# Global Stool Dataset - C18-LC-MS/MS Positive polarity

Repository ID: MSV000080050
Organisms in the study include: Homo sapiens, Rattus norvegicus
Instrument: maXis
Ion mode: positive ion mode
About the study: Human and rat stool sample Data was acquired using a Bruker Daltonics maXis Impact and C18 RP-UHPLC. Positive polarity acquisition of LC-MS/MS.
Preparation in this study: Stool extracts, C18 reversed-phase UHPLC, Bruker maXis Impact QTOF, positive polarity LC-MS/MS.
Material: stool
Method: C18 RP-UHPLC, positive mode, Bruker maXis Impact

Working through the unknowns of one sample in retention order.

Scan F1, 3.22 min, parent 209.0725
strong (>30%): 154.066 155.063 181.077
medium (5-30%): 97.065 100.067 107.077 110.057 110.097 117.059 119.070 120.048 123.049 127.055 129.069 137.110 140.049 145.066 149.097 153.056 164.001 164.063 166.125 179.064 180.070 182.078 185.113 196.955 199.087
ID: C13H9N2O+; most likely C13H8N2O as [M+H]+. No structure assigned. A better scan would help confirm this.
Peak formulas, by exact mass: m/z 127.055 C10H7+ | m/z 140.049 C10H6N+ | m/z 154.066 C11H8N+ | m/z 181.077 C12H9N2+

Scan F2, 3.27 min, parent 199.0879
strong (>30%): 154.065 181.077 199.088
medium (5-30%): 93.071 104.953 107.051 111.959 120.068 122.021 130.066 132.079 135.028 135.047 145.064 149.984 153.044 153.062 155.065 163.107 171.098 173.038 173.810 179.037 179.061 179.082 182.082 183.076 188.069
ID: Ion formula C12H11N2O+; adduct and structure open. A better scan would help confirm this.

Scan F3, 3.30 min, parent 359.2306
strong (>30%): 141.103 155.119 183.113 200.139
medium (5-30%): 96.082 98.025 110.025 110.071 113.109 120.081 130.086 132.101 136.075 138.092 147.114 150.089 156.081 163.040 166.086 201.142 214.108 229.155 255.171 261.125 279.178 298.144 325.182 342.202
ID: C16H31N4O5+; most likely C16H30N4O5 as [M+H]+. No structure assigned. A better scan would help confirm this.
Peak formulas, by exact mass: m/z 110.071 C5H8N3+ | m/z 120.081 C8H10N+ | m/z 130.086 C6H12NO2+ | m/z 132.101 C6H14NO2+ | m/z 136.075 C8H10NO+ | m/z 138.092 C8H12NO+ | m/z 141.103 C7H13N2O+ | m/z 147.114 C6H15N2O2+ | m/z 155.119 C8H15N2O+ | m/z 156.081 C11H10N+ | m/z 163.040 C9H7O3+ | m/z 166.086 C9H12NO2+ | m/z 183.113 C9H15N2O2+ | m/z 200.139 C9H18N3O2+ | m/z 214.108 C10H16NO4+ | m/z 229.155 C11H21N2O3+ | m/z 255.171 C13H23N2O3+ | m/z 342.202 C16H28N3O5+

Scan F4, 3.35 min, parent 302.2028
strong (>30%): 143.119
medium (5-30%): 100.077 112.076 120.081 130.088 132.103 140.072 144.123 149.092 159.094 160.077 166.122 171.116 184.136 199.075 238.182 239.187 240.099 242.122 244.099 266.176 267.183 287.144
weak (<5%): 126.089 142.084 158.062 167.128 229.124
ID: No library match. No confident formula. Small ions: 143.119 C7H15N2O+.

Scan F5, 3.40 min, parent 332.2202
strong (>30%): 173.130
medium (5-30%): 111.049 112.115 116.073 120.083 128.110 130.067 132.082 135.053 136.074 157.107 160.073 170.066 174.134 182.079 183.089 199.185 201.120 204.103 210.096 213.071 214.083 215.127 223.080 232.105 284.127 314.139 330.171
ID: Best ion formula, uncertain: C15H30N3O5+. A better scan would help confirm this.

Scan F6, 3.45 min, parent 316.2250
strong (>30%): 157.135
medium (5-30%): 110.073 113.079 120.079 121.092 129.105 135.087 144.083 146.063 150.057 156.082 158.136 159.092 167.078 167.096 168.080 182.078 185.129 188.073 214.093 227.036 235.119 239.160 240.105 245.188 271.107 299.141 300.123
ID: Best ion formula, uncertain: C15H30N3O4+. A better scan would help confirm this. Much of the strong signal is not assigned to this ion.

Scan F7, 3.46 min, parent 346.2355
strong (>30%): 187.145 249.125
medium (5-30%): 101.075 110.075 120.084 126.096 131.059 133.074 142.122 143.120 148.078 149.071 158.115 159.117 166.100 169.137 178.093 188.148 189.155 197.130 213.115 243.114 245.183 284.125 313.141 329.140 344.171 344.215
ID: Best ion formula, uncertain: C21H32NO3+. A better scan would help confirm this. Much of the strong signal is not assigned to this ion.

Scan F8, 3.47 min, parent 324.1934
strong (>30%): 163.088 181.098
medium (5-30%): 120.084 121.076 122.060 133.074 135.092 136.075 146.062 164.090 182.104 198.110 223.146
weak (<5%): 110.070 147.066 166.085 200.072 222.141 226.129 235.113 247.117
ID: Best ion formula, uncertain: C21H26NO2+. A better scan would help confirm this. Much of the strong signal is not assigned to this ion.
